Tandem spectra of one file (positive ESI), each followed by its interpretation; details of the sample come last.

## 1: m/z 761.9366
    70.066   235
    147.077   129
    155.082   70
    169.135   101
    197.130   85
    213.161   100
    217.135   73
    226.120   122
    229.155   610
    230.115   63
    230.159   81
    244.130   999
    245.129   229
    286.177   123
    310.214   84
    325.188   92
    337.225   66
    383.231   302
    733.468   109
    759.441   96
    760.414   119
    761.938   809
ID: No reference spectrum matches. No formula scored well. Fragments with one fitting formula: 147.077 C5H11N2O3+, 70.066 C4H8N+. Observed at 7.5 min.

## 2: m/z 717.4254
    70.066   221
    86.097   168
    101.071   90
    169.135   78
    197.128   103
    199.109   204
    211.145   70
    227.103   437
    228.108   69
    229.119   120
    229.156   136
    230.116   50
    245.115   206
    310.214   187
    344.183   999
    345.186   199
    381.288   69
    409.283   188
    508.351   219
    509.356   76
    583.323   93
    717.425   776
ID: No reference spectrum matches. No formula scored well. Fragments with one fitting formula: 101.071 C4H9N2O+, 86.097 C5H12N+, 70.066 C4H8N+. Observed at 7.7 min.

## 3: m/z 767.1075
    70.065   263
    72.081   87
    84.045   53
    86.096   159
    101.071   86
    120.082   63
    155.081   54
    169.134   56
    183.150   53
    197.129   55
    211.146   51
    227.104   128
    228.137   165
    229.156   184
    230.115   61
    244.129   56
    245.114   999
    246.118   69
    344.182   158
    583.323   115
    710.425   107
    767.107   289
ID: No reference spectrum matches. No formula scored well. Fragments with one fitting formula: 101.071 C4H9N2O+, 86.096 C5H12N+, 84.045 C4H6NO+, 72.081 C4H10N+, 70.065 C4H8N+. Observed at 8.1 min.

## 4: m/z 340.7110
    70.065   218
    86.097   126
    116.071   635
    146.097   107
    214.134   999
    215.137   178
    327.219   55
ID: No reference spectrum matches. No formula scored well. Fragments with one fitting formula: 116.071 C5H10NO2+, 86.097 C5H12N+, 70.065 C4H8N+. Observed at 8.2 min.

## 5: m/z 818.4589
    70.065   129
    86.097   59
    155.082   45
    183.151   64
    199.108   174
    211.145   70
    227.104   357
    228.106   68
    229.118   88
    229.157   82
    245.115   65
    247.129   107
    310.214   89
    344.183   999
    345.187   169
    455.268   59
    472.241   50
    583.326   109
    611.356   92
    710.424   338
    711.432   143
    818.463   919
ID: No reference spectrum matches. No formula scored well. Fragments with one fitting formula: 86.097 C5H12N+, 70.065 C4H8N+. Observed at 8.3 min.

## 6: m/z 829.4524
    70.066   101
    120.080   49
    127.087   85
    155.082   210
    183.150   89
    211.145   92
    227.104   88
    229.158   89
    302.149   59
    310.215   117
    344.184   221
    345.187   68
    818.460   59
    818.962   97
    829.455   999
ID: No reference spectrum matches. No formula scored well. Fragments with one fitting formula: 127.087 C6H11N2O+, 70.066 C4H8N+. Observed at 8.4 min.

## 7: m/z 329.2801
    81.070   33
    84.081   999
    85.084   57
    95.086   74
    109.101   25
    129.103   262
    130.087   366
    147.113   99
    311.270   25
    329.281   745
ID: Tentatively Lauroyl Lysine, CCCCCCCCCCCC(=O)NCCCCC(N)C(=O)O or a related isomer (C18H36N2O3, [M+H]+). Observed at 8.6 min.
Annotated peaks: 84.081 C5H10N+ | 95.086 C7H11+ | 129.103 C6H13N2O+ | 130.087 C6H12NO2+ | 147.113 C6H15N2O2+ | 329.281 precursor
Structure candidates for C18H36N2O3 [M+H]+, most likely first: Lauroyl Lysine, CCCCCCCCCCCC(=O)NCCCCC(N)C(=O)O: 0.63 | Lys-C12:0, CCCCCCCCCCCC(=O)NC(CCCCN)C(=O)O: 0.10 | not listed: 0.27

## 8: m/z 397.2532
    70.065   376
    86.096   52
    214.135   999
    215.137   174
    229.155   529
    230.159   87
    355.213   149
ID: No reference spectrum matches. No formula scored well. Fragments with one fitting formula: 86.096 C5H12N+, 70.065 C4H8N+. Observed at 9.0 min.

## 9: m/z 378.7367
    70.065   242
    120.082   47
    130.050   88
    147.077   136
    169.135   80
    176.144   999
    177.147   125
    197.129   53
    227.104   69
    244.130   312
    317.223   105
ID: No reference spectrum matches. No formula scored well. Fragments with one fitting formula: 169.135 C9H17N2O+, 130.050 C5H8NO3+, 70.065 C4H8N+. Observed at 9.1 min.

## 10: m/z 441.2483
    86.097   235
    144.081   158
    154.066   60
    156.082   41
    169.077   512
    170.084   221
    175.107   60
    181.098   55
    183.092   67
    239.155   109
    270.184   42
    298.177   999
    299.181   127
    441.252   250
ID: C24H33N4O4+; most likely C24H32N4O4 as [M+H]+. No structure assigned. Observed at 9.2 min.
Annotated peaks: 86.097 C5H12N+ | 144.081 C10H10N+ | 154.066 C11H8N+ | 156.082 C11H10N+ | 169.077 C11H9N2+ | 170.084 C11H10N2+• | 175.107 C7H15N2O3+ | 181.098 C9H13N2O2+ | 183.092 C12H11N2+ | 239.155 C16H19N2+ | 298.177 C14H24N3O4+ | 441.252 precursor

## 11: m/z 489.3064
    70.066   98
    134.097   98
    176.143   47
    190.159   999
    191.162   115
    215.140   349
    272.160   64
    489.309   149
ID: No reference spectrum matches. Formula candidates: C26H41N4O5+, score 0.17. Fragments with one fitting formula: 134.097 C9H12N+, 70.066 C4H8N+. Observed at 9.4 min.

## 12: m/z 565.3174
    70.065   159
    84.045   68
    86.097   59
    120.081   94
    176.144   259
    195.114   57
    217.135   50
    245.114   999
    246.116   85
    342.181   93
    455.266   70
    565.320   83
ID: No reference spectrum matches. No formula scored well. Fragments with one fitting formula: 86.097 C5H12N+, 84.045 C4H6NO+, 70.065 C4H8N+. Observed at 10.1 min.

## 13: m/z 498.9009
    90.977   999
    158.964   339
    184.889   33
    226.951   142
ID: Reads as salt cluster ion (C7H3O10F6Na6+). Observed at 22.7 min.

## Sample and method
Acquired on: impact II
Preparation in this study: Ethyl acetate extraction of cultures (solid phase extraction C18 for Burkholderia); reverse phase C18 LC-MS on a Bruker impact II, positive electrospray; sulfadimethoxine internal standard.
Medium: LB
Run type: medium control
Material: LB culture medium
Keywords: microbeMAAST, Burkholderia, Virbrio
